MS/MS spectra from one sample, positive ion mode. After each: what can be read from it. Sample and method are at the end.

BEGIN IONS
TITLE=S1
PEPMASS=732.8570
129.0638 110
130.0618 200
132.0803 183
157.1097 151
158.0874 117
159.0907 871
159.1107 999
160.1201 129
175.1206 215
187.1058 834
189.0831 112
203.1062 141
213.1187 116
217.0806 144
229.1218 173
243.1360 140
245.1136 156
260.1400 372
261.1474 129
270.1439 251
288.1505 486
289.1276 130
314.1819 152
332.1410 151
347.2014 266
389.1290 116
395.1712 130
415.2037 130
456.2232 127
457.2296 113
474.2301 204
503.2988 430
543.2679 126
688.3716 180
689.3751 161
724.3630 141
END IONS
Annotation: Fragments with one fitting formula: 159.0907 C10H11N2+, 132.0803 C9H10N+. Commonly read as 159.0907 (tryptophan immonium), though other structures fit. No formula scored well. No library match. Elutes at 207 s.

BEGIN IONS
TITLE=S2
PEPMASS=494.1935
89.9089 185
120.0884 206
137.0755 240 C9H10F+
156.0742 287
159.0901 491 C10H11N2+
169.1362 178
183.1115 399 C9H15N2O2+
185.0576 268
185.1040 185
211.1021 180
215.1329 465
225.0920 176 C12H14FO3+
226.1293 247 C11H18N2O3+•
231.0965 197
242.0582 176
260.0846 337
265.1235 178 C15H18FO3+
269.1233 214 C10H21O8+
272.1515 180
274.1447 228
285.1236 380
288.1462 290
292.1423 197
314.1236 233
330.1646 183
332.1402 199
369.6823 192
383.1177 180
383.1761 176 C22H24FN2O3+ (loss of CH5NO5)
396.6622 178
433.1544 176
464.7376 176
476.1855 999
477.1870 541 C23H28FN3O7+•
479.2124 178
494.1903 783 precursor
END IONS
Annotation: Ion formula probably C23H29FN3O8+. Estimated probability 0.59. Elutes at 210 s.
Candidates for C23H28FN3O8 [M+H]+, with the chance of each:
0.23 O=C(O)c1cn(C2CC2)c2cc(N3CCN(C4OC(CO)C(O)C(O)C4O)CC3)c(F)cc2c1=O
0.77 something else

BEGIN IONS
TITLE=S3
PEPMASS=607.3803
116.0710 73 C5H10NO2+
156.0120 12
169.1322 356 C9H17N2O+
170.1373 56
171.1465 27
197.1277 711 C10H17N2O2+
198.1300 81
199.1382 14
200.1432 13
201.1281 11
213.1226 999 C10H17N2O3+
214.1247 163
215.1316 16
244.1259 23
251.1721 10
256.1335 12
268.2009 22
285.0146 11
296.1949 721 C15H26N3O3+
297.1994 138
298.2025 30
306.9995 14
312.1899 55 C15H26N3O4+
313.1938 12
340.9696 16
365.2564 12
367.2698 138
367.3147 14
368.2737 30
393.2474 32
395.2640 255 C20H35N4O4+
396.2677 76
401.1523 13
464.3207 16
492.3138 54 C25H42N5O5+ (loss of C5H9NO2)
607.3781 58 precursor
END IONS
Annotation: Tentatively CC(C)C(NC(=O)C1CCCN1)C(=O)NC(C(=O)NC(C(=O)N1CCCC1C(=O)N1CCCC1C(=O)O)C(C)C)C(C)C or a related isomer (C30H50N6O7, [M+H]+). Estimated probability 0.64. Elutes at 212 s.
Candidates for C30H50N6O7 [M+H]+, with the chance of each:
0.64 CC(C)C(NC(=O)C1CCCN1)C(=O)NC(C(=O)NC(C(=O)N1CCCC1C(=O)N1CCCC1C(=O)O)C(C)C)C(C)C
0.04 CC(C)C(N)C(=O)N1CCCC1C(=O)NC(C(=O)NC(C(=O)N1CCCC1C(=O)N1CCCC1C(=O)O)C(C)C)C(C)C (in silico)
0.32 something else

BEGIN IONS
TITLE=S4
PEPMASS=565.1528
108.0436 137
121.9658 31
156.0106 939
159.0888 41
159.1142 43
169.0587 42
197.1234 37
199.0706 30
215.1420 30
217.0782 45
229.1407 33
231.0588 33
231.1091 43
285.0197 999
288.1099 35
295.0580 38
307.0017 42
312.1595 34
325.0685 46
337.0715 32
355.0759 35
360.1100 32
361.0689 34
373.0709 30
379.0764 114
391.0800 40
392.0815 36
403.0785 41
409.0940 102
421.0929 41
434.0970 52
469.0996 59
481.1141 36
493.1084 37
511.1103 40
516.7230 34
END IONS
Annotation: Ion formula C26H29O14+; adduct and structure open. This scan alone may not settle the call. Some main peaks are unassigned, so the spectrum may be mixed. Elutes at 214 s.

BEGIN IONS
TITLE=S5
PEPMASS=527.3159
127.1232 91 C7H15N2+
136.0739 350
141.1008 135 C7H13N2O+
155.1196 179
156.0122 120 C2H6NO7+
156.1171 167
164.0545 91 C5H10NO5+
183.1109 195 C9H15N2O2+
184.1175 88 C7H14N5O+
185.0908 97 C8H13N2O3+
187.1083 471 C11H13N3+•
188.0800 106 C10H10N3O+
200.1380 999 C9H18N3O2+
201.1373 151 C13H17N2+
216.8564 91
227.1014 107
228.1325 646 C10H18N3O3+
235.1163 88
238.1281 105
241.1447 120
247.0722 89 C13H7N6+
284.2063 96 C13H26N5O2+
285.0199 235
303.1882 88
317.2475 96
319.1765 88
341.2223 190 C21H29N2O2+ (loss of C3H14N4O5)
347.1002 101
360.9876 129
374.1677 138
378.1306 114
389.2623 101
438.1456 91
453.2143 92
477.8862 92
518.7585 94
END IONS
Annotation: C24H43N6O7+; most likely C24H42N6O7 as [M+H]+. No structure assigned. This scan alone may not settle the call. Estimated probability 0.82. Elutes at 216 s.

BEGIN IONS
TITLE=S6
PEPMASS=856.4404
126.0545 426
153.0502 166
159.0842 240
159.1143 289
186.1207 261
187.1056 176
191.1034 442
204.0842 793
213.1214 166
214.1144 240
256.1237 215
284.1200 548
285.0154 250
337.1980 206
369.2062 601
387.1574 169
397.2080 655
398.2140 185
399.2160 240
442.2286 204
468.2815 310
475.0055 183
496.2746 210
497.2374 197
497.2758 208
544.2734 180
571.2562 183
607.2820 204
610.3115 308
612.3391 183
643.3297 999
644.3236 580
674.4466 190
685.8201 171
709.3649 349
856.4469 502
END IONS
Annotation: Fragments with one fitting formula: 126.0545 C6H8NO2+. No formula scored well. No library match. Elutes at 217 s.

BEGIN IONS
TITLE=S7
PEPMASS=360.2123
73.0799 89
102.0547 77 C4H8NO2+
110.0185 138
124.0027 84
135.0491 83
138.0910 138 C8H12NO+
141.1018 239 C7H13N2O+
156.1023 402
160.0735 80
163.0377 144 C9H7O3+ (loss of C7H23N3O3)
166.0900 90
169.0768 85
183.1076 162
184.0938 156
190.0629 87 C14H8N+ (loss of C2H22N2O6)
201.1217 999 C9H17N2O3+ (loss of C7H13NO3)
202.1262 83
212.0958 144
213.1257 95 C15H17O+ (loss of CH13N3O5)
215.1375 161 C10H19N2O3+ (loss of C6H11NO3)
218.1236 87
225.0941 85
226.1033 87 C6H16N3O6+ (loss of C10H14)
228.1133 78
229.1194 95
241.1344 80
242.1108 77 C10H16N3O4+ (loss of C6H14O2)
245.0861 112
246.1077 77 C9H16N3O5+ (loss of C7H14O)
258.0970 77 C11H16NO6+ (loss of C5H14N2)
265.0602 89
270.1132 96
273.1796 78 C13H25N2O4+ (loss of C3H5NO2)
302.0657 77
319.1860 99 C14H27N2O6+ (loss of C2H3N)
342.0891 155
END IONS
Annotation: Ion formula probably C16H30N3O6+. This scan alone may not settle the call. Estimated probability 0.81. Elutes at 220 s.

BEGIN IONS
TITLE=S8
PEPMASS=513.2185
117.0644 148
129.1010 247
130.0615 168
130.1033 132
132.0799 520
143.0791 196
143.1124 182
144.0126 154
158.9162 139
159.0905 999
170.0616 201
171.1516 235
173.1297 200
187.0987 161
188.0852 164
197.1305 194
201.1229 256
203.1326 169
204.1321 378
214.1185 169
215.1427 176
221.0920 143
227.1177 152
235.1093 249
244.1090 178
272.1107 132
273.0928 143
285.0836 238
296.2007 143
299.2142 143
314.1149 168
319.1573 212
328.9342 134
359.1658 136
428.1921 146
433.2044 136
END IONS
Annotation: Fragments with one fitting formula: 159.0905 C10H11N2+, 132.0799 C9H10N+, 117.0644 C4H9N2O2+. Commonly read as 159.0905 (tryptophan immonium), though other structures fit. No formula scored well. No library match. Elutes at 222 s.

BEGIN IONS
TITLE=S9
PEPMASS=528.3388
98.0604 163 C5H8NO+
110.0741 96
116.1044 85
119.0247 87
128.0731 106
136.0742 258 C8H10NO+
143.1243 105
146.0619 122
156.0086 111
164.0718 98
173.0909 111 C7H13N2O3+
180.0953 97
185.1641 333 C10H21N2O+
193.1005 89 C15H13+
203.1026 999 C8H15N2O4+
203.1373 85 C9H19N2O3+
205.1634 98 C8H21N4O2+
207.1115 89 C11H15N2O2+
213.0842 85
213.1172 92 C5H17N4O5+
213.1594 508 C11H21N2O2+
225.1287 106
229.1120 177 C5H17N4O6+
239.1158 92 C15H15N2O+
264.0614 87
289.1553 89
293.1491 87 C15H21N2O4+
302.1574 100 C14H24NO6+
303.0881 85
305.0083 110
310.1223 87
315.1623 144
316.1883 165
318.7365 85
354.1469 87
373.1297 87
END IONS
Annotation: C25H46N5O7+; most likely C25H45N5O7 as [M+H]+. No structure assigned. This scan alone may not settle the call. Estimated probability 0.92. Elutes at 223 s.
Candidates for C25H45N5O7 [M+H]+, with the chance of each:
0.10 CC(C)CC(NC(=O)C(N)C(C)C)C(=O)NC(CC(C)C)C(=O)N1CCCC1C(=O)NC(CO)C(=O)O
0.90 something else

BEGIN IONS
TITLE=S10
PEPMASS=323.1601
60.9095 31
94.0648 44 C6H8N+
107.8911 25
117.0594 25
118.0853 32
121.0654 26
121.1104 25
122.0601 56 C7H8NO+
123.0603 40
124.0744 305 C7H10NO+ (loss of C9H13NO4)
125.0763 25
130.0876 25
131.0574 25
135.1185 27
136.0748 622 C8H10NO+ (loss of C8H13NO4)
137.0792 56
138.0180 25
138.0880 33
139.1008 29
143.0635 28
154.0853 26
164.0703 999 C9H10NO2+ (loss of C7H13NO3)
165.0719 104
165.0990 48
166.0771 39
169.1028 30
175.0161 27
175.1134 26
182.0803 137 C9H12NO3+ (loss of C7H11NO2)
183.0783 31
193.0912 25
215.1037 29
217.0410 26
257.0221 34
313.8192 25
314.1221 26
END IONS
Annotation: Ion formula probably C16H23N2O5+. Estimated probability 0.51. Elutes at 224 s.

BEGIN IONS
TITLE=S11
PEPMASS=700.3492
102.0522 27
181.0979 42
183.1118 49 C9H15N2O2+
187.0712 29
199.1072 30
201.1219 211 C9H17N2O3+
202.1258 28
209.0954 63 C15H13O+
227.1014 27
229.1178 154
229.1538 999 C11H21N2O3+
230.1549 140
241.1161 50 C11H17N2O4+
244.0893 127
245.0699 24
245.0976 34
256.1263 53
285.1438 44
286.1380 97
302.0974 26
313.1361 28
325.1481 28
341.1442 35
343.1593 106
344.1644 27
357.1693 25
359.1237 51
367.1617 42
370.1605 43
373.1829 37
398.2037 25
426.1868 27
444.2060 67
472.2005 167 C19H30N5O9+
473.2090 65
700.3500 52 precursor
END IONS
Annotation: Ion formula probably C30H50N7O12+. Estimated probability 0.69. Elutes at 225 s.

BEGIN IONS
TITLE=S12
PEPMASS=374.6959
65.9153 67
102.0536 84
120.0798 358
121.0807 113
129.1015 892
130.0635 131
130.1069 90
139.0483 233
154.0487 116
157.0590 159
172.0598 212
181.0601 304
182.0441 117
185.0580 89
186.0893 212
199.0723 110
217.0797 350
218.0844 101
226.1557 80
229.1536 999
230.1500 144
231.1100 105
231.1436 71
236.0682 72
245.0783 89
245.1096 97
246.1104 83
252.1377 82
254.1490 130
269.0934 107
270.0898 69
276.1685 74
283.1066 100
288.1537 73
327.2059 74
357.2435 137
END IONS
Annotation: Fragments with one fitting formula: 120.0798 C8H10N+, 102.0536 C4H8NO2+. Commonly read as 120.0798 (phenylalanine immonium), though other structures fit. No formula scored well. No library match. Elutes at 225 s.

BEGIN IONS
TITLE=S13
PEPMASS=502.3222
113.0718 178
120.0779 178
129.1015 238 C6H13N2O+
130.0664 186
132.0768 254 C4H10N3O2+
133.0850 271 C6H13O3+
143.1161 680 C7H15N2O+
146.0592 198 C9H8NO+
147.0773 315 C8H9N3+•
155.1195 197
159.0805 231 C11H11O+
171.1101 999
173.1279 498 C8H17N2O2+
180.1056 197
183.1066 287 C4H15N4O4+
184.1061 172 C8H14N3O2+
187.0908 209
188.0696 679 C11H10NO2+
201.1220 242 C9H17N2O3+
205.0964 200 C11H13N2O2+
212.1391 284 C10H18N3O2+
215.1411 259 C15H19O+
217.1352 178
225.1001 190 C14H13N2O+
226.1565 207 C16H20N+
231.1645 320
240.1329 440 C11H18N3O3+
243.1395 218
254.1503 594
255.1529 172
258.1431 174 C11H20N3O4+
272.1602 579
316.1300 619
325.2224 517 C16H29N4O3+ (loss of C7H15NO4)
343.2332 223 C16H31N4O4+ (loss of C7H13NO3)
353.2174 198 C17H29N4O4+ (loss of C6H15NO3)
END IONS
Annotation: C23H44N5O7+; most likely C23H43N5O7 as [M+H]+. No structure assigned. This scan alone may not settle the call. Estimated probability 0.87. Elutes at 227 s.

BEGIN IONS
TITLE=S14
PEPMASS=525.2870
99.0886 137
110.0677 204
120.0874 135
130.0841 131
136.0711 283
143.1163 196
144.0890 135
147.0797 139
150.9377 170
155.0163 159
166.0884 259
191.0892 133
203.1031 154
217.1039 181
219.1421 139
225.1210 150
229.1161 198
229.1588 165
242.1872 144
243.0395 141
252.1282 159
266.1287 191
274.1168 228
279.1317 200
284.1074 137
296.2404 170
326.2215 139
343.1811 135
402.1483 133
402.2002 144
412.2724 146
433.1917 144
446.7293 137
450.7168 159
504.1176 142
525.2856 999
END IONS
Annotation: Ion formula probably C22H46NaO12+. This ion alone may not settle the call. Elutes at 228 s.

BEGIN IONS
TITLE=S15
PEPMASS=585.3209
101.0691 107
110.0684 88
116.0691 86 C5H10NO2+
120.0822 93
132.1003 110 C6H14NO2+
169.0984 83
169.1356 115
171.1082 92
183.1465 103
191.0726 69
197.0480 70
200.1372 167 C9H18N3O2+
201.1216 144 C9H17N2O3+
209.0926 216 C13H11N3+•
210.0908 77 C14H12NO+
216.1068 129 C7H14N5O3+
228.1348 200
229.1522 999
230.1538 180
239.0860 69
243.1360 88 C16H19O2+
245.1126 180
284.1031 89
288.1388 70 C8H22N3O8+
329.1830 105 C19H25N2O3+
351.1392 73
357.1775 159 C17H27NO7+•
357.2188 112
358.1766 79
358.1995 78 C21H28NO4+
373.1145 77
381.0596 71
385.1395 89
454.2302 101 C25H32N3O5+ (loss of CH13N3O4)
457.7306 72
505.7009 84
END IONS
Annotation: C26H45N6O9+; most likely C26H44N6O9 as [M+H]+. No structure assigned. Likely class: Polypeptides. This scan alone may not settle the call. Estimated probability 0.88. Elutes at 229 s.

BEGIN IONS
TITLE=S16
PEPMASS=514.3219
101.1090 45
102.0527 44
130.0621 37
136.0749 65 C8H10NO+
161.1314 39
165.1041 37
166.0867 51
169.0974 48
171.1170 40
183.1484 92 C10H19N2O+
187.1067 999 C8H15N2O3+
187.1428 102 C9H19N2O2+
188.1072 179
191.0506 38
191.0863 39
197.1283 185 C10H17N2O2+
198.1293 50
203.1013 45 C8H15N2O4+
208.0776 45
213.1286 53
215.1392 131 C10H19N2O3+
223.1547 39
229.1523 58
245.1184 62
278.0768 37
286.1394 44
295.1613 47
296.1538 41 C9H22N5O6+
300.1899 169 C14H26N3O4+
310.2108 111 C16H28N3O3+
313.1869 38
340.1791 38
354.1265 37
380.1604 42
380.2191 56
497.2722 51
END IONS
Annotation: C24H44N5O7+; most likely C24H43N5O7 as [M+H]+. No structure assigned. This scan alone may not settle the call. Estimated probability 0.72. Elutes at 231 s.

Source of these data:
Organisms in the study include: Homo sapiens, Rattus norvegicus
Instrument: maXis
Preparation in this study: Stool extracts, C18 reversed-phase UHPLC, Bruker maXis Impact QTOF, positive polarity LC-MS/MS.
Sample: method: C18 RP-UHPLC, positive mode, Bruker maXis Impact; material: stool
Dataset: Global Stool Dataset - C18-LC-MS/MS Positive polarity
Tags: Stool
